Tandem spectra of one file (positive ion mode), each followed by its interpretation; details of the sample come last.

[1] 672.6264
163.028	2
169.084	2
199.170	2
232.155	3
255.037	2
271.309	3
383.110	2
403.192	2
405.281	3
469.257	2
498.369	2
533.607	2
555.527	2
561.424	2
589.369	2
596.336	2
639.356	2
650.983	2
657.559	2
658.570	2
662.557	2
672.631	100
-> Composition C42H83NNaO3+; not identified further. Another ion of the same compound would help confirm this. It comes off at 765 s. CE 15.

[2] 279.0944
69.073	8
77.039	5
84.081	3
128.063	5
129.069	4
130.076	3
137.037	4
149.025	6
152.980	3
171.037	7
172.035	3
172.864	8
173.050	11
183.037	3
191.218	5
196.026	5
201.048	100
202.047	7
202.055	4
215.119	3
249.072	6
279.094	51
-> [M+H]+ of C18H15OP; best candidate, uncertain: Triphenylphosphine oxide, O=P(c1ccccc1)(c1ccccc1)c1ccccc1. It comes off at 766 s. CE 15.
Peak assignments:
201.048 C12H10OP+ (loss of C6H6)
279.094 C18H16OP+ precursor
Structure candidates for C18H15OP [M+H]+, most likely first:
Triphenylphosphine oxide, O=P(c1ccccc1)(c1ccccc1)c1ccccc1: 0.62
other: 0.38

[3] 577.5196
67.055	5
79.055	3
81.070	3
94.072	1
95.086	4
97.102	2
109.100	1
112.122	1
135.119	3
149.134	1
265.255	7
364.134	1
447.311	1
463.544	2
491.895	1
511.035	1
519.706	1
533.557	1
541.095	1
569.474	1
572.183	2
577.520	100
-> Composition C37H69O4+; not identified further. This scan alone may not settle the call. It comes off at 766 s. CE 15.

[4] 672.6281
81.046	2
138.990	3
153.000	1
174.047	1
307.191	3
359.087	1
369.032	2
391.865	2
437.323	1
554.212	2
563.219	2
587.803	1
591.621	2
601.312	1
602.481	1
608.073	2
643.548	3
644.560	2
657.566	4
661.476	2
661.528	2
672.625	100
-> Composition C42H83NNaO3+; not identified further. Another ion of the same compound would help confirm this. It comes off at 767 s. CE 15.

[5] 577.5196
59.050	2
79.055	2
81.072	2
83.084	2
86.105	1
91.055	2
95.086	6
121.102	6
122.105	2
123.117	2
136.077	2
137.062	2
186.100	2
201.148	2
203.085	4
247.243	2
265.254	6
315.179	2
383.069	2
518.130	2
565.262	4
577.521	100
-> Ion formula probably C37H69O4+. This scan alone may not settle the call. It comes off at 767 s. CE 15.

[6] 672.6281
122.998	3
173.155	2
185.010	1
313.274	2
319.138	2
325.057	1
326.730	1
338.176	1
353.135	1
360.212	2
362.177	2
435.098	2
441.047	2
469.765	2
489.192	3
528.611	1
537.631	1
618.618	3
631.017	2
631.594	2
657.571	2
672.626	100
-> Composition C42H83NNaO3+; not identified further. Another ion of the same compound would help confirm this. It comes off at 768 s. CE 15.

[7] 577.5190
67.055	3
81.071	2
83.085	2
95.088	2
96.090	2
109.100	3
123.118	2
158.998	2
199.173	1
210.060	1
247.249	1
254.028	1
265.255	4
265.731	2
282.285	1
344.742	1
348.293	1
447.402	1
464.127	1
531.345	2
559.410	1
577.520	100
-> Ion formula probably C37H69O4+. This scan alone may not settle the call. It comes off at 768 s. CE 15.

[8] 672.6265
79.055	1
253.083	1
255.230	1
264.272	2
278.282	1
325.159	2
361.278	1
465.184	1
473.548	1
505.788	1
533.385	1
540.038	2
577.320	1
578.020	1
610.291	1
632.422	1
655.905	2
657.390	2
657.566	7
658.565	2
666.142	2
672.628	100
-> Composition C42H83NNaO3+; not identified further. Another ion of the same compound would help confirm this. It comes off at 769 s. CE 15.

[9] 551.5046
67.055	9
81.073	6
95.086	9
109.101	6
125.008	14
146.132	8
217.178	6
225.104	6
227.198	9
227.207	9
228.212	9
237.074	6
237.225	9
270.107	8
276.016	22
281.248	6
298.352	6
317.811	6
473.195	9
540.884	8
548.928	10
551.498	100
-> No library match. No formula scored well. It comes off at 769 s. CE 15.

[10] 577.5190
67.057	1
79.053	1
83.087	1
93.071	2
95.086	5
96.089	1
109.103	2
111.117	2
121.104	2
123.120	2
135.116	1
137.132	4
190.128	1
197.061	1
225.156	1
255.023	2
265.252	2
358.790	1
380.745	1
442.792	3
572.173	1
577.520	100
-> Ion formula probably C37H69O4+. It comes off at 769 s. CE 15.

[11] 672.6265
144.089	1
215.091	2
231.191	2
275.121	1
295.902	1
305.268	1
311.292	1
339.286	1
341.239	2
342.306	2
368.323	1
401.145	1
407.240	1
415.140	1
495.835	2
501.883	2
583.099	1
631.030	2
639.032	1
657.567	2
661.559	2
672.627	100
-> Composition C42H83NNaO3+; not identified further. Another ion of the same compound would help confirm this. It comes off at 769 s. CE 15.

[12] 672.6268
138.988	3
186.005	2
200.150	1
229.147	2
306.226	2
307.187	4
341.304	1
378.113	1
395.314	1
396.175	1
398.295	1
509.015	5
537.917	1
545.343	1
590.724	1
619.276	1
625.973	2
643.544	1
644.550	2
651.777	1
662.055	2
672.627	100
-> Composition C42H83NNaO3+; not identified further. Another ion of the same compound would help confirm this. It comes off at 771 s. CE 15.

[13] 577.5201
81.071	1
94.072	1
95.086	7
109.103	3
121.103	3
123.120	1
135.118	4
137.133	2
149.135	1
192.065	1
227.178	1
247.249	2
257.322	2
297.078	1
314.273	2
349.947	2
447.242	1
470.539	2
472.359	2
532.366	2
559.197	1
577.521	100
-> Composition C37H69O4+; not identified further. This scan alone may not settle the call. It comes off at 771 s. CE 15.

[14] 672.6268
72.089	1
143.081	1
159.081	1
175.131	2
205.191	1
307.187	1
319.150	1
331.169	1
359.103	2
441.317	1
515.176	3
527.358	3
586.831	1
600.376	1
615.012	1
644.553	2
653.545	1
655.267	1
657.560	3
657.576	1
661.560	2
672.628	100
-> Composition C42H83NNaO3+; not identified further. Another ion of the same compound would help confirm this. It comes off at 772 s. CE 15.

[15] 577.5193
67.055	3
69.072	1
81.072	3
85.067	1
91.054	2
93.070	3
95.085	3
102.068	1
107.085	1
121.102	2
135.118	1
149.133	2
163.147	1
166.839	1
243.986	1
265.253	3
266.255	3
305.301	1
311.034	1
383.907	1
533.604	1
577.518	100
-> Composition C37H69O4+; not identified further. This scan alone may not settle the call. It comes off at 772 s. CE 15.

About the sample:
Acquired on: Waters SYNAPT G2-S
